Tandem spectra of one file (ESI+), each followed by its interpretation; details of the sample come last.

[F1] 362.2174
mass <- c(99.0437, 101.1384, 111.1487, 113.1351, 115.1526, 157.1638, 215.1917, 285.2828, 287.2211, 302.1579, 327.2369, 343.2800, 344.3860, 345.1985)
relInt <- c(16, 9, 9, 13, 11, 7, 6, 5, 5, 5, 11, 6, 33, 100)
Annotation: Composition C17H32NO7+; not identified further. A better scan would help confirm this. RT 931 s.

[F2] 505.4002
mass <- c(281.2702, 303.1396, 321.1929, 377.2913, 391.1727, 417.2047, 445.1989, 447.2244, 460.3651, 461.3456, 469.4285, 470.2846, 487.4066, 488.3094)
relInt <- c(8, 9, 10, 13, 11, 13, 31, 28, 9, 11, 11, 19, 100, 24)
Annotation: Tentative composition C30H53N2O4+. A better scan would help confirm this. RT 938 s.

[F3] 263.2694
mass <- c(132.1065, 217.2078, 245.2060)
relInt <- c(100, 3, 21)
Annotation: Tentative composition C14H35N2O2+. A better scan would help confirm this. Some main peaks are unassigned, so the spectrum may be mixed. RT 939 s.

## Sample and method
MS platform: LTQ Velos ETD
This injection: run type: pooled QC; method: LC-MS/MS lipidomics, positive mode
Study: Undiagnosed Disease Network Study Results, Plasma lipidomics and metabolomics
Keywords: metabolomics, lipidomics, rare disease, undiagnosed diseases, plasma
